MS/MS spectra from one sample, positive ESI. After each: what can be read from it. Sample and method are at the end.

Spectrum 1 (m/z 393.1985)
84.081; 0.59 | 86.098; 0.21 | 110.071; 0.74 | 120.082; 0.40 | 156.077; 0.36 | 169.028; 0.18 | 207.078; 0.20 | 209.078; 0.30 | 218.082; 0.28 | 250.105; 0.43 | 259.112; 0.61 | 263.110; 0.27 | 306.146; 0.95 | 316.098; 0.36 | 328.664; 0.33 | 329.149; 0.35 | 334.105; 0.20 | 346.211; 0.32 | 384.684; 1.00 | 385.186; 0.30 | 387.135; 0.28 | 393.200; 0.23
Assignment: Low-mass fragments fit 86.098 C5H12N+, 84.081 C5H10N+. Retention 4.3 min.

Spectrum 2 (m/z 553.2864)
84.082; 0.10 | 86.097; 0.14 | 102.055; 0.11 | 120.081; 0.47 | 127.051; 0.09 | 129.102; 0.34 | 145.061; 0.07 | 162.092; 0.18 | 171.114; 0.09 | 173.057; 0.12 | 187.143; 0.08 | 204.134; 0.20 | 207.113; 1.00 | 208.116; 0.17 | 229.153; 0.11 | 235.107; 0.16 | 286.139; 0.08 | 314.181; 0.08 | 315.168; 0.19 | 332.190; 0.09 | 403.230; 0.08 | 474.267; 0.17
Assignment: Low-mass fragments fit 102.055 C4H8NO2+, 86.097 C5H12N+, 84.082 C5H10N+. Retention 4.3 min.

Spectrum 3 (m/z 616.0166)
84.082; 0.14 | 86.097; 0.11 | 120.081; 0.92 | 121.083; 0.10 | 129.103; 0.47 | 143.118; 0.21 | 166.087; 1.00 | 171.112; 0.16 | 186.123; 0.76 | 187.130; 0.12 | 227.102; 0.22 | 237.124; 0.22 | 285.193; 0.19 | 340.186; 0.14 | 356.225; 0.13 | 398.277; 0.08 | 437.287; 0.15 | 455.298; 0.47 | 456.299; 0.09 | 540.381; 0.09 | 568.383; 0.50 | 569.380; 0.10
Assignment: Low-mass fragments fit 86.097 C5H12N+, 84.082 C5H10N+. Retention 4.3 min.

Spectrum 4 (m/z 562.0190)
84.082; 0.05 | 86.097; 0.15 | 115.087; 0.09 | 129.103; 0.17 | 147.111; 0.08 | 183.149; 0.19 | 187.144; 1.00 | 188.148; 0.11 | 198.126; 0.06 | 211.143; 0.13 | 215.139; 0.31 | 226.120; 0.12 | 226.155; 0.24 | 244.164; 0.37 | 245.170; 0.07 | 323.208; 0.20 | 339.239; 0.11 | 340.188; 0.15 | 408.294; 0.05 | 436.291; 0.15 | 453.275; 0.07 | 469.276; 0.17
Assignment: Low-mass fragments fit 115.087 C5H11N2O+, 86.097 C5H12N+, 84.082 C5H10N+. Retention 4.3 min.

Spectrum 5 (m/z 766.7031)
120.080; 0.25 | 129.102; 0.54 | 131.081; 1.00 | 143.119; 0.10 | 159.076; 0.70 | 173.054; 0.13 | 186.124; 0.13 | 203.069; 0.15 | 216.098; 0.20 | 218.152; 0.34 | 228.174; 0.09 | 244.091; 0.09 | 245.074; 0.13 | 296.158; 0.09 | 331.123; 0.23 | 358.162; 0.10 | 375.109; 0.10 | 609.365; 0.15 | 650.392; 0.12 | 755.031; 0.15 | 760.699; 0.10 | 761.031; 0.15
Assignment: Low-mass fragments fit 131.081 C5H11N2O2+. Retention 4.4 min.

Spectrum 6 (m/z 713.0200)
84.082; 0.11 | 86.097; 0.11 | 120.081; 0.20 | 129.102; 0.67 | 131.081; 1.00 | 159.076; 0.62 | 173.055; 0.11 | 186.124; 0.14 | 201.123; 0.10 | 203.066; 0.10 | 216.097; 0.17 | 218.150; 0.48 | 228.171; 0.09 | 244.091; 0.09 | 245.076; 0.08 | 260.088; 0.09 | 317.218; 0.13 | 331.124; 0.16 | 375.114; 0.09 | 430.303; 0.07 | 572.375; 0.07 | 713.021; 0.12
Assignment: Low-mass fragments fit 173.055 C6H9N2O4+, 86.097 C5H12N+, 84.082 C5H10N+. Retention 4.4 min.

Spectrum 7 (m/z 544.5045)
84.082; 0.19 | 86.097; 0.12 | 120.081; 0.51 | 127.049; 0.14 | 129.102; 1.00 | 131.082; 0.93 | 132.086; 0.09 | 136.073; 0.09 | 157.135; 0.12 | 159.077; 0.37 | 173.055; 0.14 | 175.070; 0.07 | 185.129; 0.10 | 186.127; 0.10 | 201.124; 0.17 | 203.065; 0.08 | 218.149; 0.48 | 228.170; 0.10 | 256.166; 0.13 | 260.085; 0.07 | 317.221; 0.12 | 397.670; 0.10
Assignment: Low-mass fragments fit 173.055 C6H9N2O4+, 86.097 C5H12N+, 84.082 C5H10N+. Retention 4.4 min.

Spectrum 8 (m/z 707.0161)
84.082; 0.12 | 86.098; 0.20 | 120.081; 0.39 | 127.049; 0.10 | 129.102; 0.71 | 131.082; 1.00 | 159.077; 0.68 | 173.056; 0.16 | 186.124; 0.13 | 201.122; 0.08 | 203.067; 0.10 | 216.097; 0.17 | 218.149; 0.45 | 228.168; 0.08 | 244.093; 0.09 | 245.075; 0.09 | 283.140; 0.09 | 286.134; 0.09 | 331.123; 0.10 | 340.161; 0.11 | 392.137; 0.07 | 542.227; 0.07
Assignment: Low-mass fragments fit 86.098 C5H12N+, 84.082 C5H10N+. Retention 4.4 min.

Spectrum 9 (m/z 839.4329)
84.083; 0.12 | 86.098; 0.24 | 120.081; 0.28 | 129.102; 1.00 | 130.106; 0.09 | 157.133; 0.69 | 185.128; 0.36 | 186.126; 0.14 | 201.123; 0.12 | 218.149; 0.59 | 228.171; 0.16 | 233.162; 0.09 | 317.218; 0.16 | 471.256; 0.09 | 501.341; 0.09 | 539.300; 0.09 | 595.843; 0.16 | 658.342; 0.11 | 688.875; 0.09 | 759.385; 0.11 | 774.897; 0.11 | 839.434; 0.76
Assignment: Low-mass fragments fit 86.098 C5H12N+, 84.083 C5H10N+. Retention 4.5 min.

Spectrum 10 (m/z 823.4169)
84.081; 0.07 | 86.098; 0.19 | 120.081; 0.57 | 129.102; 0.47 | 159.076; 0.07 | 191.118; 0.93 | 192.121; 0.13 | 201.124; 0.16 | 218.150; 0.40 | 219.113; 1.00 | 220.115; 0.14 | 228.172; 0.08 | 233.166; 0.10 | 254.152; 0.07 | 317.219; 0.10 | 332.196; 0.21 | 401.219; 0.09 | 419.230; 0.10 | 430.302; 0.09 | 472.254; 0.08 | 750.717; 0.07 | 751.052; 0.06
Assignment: Low-mass fragments fit 86.098 C5H12N+, 84.081 C5H10N+. Retention 4.6 min.

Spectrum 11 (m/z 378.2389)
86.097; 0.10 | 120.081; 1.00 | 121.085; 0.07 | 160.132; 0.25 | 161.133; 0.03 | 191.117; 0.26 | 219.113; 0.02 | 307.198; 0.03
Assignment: Tentatively Leu-Phe-Val, CC(C)CC(N)C(=O)NC(Cc1ccccc1)C(=O)NC(C(=O)O)C(C)C or a related isomer (C20H31N3O4, [M+H]+). Confidence 0.51. Retention 4.6 min.
Assigned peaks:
  m/z 86.097 C5H12N+
  m/z 120.081 C8H10N+

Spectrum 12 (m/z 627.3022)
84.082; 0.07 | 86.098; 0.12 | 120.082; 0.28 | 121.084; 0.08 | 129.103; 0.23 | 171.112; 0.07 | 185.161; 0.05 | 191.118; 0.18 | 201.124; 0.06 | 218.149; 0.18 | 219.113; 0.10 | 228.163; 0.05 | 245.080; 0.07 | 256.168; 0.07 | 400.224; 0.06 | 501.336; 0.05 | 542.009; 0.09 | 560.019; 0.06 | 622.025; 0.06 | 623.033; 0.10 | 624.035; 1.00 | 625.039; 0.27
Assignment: Low-mass fragments fit 86.098 C5H12N+, 84.082 C5H10N+. Retention 4.7 min.

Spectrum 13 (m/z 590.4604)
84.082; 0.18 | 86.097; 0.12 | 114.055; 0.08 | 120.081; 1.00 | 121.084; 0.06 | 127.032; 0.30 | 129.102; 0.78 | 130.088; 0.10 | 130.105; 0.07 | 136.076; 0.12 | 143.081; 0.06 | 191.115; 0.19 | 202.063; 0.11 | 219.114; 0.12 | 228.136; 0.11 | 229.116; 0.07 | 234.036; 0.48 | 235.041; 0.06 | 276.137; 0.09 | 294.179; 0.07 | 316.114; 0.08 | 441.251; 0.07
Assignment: Low-mass fragments fit 86.097 C5H12N+, 84.082 C5H10N+. Retention 4.7 min.

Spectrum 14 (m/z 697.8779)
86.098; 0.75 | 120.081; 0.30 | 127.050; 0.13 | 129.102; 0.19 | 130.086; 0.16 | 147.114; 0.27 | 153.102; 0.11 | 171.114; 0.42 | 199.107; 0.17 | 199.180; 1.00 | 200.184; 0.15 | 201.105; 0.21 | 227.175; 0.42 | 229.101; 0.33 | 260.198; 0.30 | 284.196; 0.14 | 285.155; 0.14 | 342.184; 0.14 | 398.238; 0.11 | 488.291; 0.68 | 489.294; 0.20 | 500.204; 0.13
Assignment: Low-mass fragments fit 86.098 C5H12N+. Retention 4.7 min.

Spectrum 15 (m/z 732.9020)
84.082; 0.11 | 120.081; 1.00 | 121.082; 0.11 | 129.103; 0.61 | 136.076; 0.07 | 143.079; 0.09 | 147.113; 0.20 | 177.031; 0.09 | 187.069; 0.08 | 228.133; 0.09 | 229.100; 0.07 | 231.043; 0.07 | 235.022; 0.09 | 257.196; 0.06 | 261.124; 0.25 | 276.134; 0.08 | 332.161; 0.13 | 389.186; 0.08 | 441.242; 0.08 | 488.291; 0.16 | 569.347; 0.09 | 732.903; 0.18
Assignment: Low-mass fragments fit 84.082 C5H10N+. Retention 4.7 min.

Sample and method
Source given for the study: food metagenome
MS platform: maXis
Food type: Fish_NS_as_to_type_raw
Setting: food
Material: utaka (fish)
Extract: ethanol
Method: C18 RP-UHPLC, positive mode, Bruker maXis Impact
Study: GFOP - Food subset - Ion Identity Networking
